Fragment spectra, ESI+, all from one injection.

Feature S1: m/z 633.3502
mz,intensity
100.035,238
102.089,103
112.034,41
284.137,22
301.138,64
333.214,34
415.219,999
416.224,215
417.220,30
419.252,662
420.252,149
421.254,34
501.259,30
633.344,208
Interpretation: Ion formula probably C27H49N6O11+. (p = 0.58). Retention 9.4 min.
Candidates for C27H48N6O11 [M+H]+, with the chance of each: CC(=O)NCCCN(O)C(=O)CCC(=O)NCCCCCN(O)C(=O)CCC(=O)NCCCCCN(O)C(=O)CCC(=O)O (in silico), p=0.11; CC(=O)N(O)CCCNC(=O)CCC(=O)N(O)CCCCCNC(=O)CCC(=O)N(O)CCCCCNC(=O)CCC(=O)O (in silico), p=0.04; not listed, p=0.85
Assigned peaks: m/z 420.252 C22H34N3O5+; m/z 633.344 precursor

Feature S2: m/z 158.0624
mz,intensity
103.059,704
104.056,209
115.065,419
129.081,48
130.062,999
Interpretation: Ion formula probably C10H8NO+. This ion alone may not settle the call. Some main peaks are unassigned, so the spectrum may be mixed. Retention 8.7 min.

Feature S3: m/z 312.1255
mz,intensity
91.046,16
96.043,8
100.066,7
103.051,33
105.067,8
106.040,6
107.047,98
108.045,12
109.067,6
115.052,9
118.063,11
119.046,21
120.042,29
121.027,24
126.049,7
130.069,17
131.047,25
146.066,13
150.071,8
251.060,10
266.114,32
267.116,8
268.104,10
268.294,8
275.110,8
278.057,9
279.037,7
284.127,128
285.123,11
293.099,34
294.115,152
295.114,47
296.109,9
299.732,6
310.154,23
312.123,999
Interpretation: Ion formula probably C18H18NO4+. Retention 8.5 min.

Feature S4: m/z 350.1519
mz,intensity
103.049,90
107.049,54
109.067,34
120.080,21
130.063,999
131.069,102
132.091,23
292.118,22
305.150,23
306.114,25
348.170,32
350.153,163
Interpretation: Fragments with one fitting formula: 103.049 C3H7N2O2+. Ranked ion formulas (unconfirmed): C20H20N3O3+, score 0.47. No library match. Retention 8.8 min.

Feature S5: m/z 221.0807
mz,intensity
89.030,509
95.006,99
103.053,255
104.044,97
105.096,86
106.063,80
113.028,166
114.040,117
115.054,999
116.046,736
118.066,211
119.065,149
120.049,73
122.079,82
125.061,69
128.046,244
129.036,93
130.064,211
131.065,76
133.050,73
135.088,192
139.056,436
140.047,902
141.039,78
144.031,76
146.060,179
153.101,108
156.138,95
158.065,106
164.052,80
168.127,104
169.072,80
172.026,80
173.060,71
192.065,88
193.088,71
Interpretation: Ranked ion formulas (unconfirmed): C12H13O4+, score 0.84. If C12H13O4+: fragment formulas: 193.088 C11H13O3+, 173.060 C11H9O2+, 139.056 C11H7+, 133.050 C5H9O4+, 129.036 C9H5O+, 125.061 C7H9O2+, 115.054 C9H7+, 103.053 C8H7+. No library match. Retention 9.7 min.

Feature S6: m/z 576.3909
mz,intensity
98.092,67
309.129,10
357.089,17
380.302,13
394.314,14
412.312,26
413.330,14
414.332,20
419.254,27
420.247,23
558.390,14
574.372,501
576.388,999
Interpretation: Ion formula C33H54NO7+; adduct and structure open. Retention 9.7 min.

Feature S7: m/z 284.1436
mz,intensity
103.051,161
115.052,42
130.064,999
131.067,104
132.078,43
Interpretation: Tentatively cyclo(L-Trp-L-Pro), O=C1NC(Cc2c[nH]c3ccccc23)C(=O)N2CCCC12 or a related isomer (C16H17N3O2, [M+H]+). (p = 0.54). Retention 9.3 min.
Candidates for C16H17N3O2 [M+H]+, with the chance of each: cyclo(L-Trp-L-Pro), O=C1NC(Cc2c[nH]c3ccccc23)C(=O)N2CCCC12, p=0.40; not listed, p=0.60
Assigned peaks: m/z 103.051 C3H7N2O2+; m/z 115.052 C4H7N2O2+; m/z 130.064 C9H8N+; m/z 132.078 C4H10N3O2+

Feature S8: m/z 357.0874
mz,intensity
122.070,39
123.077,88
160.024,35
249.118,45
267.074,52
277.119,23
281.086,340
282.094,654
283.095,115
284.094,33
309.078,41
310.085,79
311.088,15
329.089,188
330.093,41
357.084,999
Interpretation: Mass differences fit CO to 329.089. Ranked ion formulas (unconfirmed): C13H17N4O6S+, score 0.16. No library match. Retention 9.7 min.

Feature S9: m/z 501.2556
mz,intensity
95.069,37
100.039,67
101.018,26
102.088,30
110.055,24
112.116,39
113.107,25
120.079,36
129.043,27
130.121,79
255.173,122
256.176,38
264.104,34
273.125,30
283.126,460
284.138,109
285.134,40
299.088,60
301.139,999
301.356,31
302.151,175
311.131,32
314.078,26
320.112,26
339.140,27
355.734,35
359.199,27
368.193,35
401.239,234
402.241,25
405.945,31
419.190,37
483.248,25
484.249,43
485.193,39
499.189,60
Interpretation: Ranked ion formulas (unconfirmed): C22H37N4O9+, score 0.09. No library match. Retention 8.6 min.

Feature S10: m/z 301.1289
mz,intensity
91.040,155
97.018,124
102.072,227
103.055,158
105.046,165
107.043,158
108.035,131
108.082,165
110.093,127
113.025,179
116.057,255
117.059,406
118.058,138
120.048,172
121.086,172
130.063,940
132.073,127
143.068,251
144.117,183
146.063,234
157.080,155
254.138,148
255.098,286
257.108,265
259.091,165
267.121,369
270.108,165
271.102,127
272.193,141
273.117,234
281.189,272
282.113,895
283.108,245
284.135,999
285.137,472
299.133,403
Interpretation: Fragments with one fitting formula: 113.025 C5H5O3+, 108.082 C7H10N+. No confident formula. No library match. Retention 8.9 min.

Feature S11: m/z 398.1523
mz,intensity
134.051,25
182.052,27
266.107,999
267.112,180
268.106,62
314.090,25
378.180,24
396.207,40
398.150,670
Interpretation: Ion C16H24N5O5S+, likely [M+H]+ of C16H23N5O5S; structure open. Class: Purine nucleosides. (p = 0.82). Retention 9.3 min.
Candidates for C16H23N5O5S [M+H]+, with the chance of each: 2-Methylthioribosyl-trans-zeatin, CSc1nc(NCC=C(C)CO)c2ncn(C3OC(CO)C(O)C3O)c2n1, p=0.15; CSc1nc(NC(O)C=C(C)C)c2ncn(C3OC(CO)C(O)C3O)c2n1, p=0.11; not listed, p=0.74
Assigned peaks: m/z 266.107 C11H16N5OS+; m/z 398.150 precursor

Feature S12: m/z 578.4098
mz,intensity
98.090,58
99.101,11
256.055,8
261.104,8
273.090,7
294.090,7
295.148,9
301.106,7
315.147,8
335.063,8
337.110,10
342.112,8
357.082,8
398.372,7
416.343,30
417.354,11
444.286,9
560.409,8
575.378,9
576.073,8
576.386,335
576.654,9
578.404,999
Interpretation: Ranked ion formulas (unconfirmed): C33H56NO7+, score 0.19. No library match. Retention 9.9 min.

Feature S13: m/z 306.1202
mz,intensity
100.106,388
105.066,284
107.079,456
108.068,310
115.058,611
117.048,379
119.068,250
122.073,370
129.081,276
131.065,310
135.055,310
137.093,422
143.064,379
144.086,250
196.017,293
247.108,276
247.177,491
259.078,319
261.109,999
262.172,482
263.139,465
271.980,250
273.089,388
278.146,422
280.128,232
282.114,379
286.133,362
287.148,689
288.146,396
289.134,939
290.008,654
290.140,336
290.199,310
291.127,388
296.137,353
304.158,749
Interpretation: Ion formula probably C16H17N3NaO2+. This ion alone may not settle the call. Some main peaks are unassigned, so the spectrum may be mixed. Retention 9.4 min.

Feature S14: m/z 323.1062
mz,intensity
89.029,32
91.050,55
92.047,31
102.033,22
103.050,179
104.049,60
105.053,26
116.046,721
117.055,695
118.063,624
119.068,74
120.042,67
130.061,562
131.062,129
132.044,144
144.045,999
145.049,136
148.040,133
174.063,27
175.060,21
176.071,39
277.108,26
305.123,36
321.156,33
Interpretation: Ion formula probably C18H15N2O4+. (p = 0.81). Retention 10.1 min.
Assigned peaks: m/z 91.050 C2H7N2O2+; m/z 103.050 C3H7N2O2+; m/z 104.049 C7H6N+; m/z 132.044 C8H6NO+; m/z 144.045 C9H6NO+; m/z 148.040 C8H6NO2+

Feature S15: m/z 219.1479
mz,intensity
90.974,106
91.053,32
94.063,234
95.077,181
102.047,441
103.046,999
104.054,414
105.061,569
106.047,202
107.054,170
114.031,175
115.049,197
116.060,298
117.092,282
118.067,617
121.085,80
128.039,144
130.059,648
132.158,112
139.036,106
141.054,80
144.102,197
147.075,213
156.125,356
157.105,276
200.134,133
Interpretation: No confident formula. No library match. Retention 10.0 min.

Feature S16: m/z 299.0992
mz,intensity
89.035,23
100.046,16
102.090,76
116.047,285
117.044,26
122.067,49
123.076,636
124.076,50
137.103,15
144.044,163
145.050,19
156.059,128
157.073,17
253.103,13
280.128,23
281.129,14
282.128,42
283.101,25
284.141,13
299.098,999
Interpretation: Ranked ion formulas (unconfirmed): C11H15N4O6+, score 0.20. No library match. Retention 8.5 min.

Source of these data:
The study covers: Salinispora, Pseudomonas stutzeri, Pseudomonas plecoglossicida, Bacillus velezensis
Mass spectrometer: micrOTOF-Q II
Preparation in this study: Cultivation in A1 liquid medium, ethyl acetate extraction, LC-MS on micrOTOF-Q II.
Run details: medium: A1 liquid medium; extract: ethyl acetate; material: culture extract
Project: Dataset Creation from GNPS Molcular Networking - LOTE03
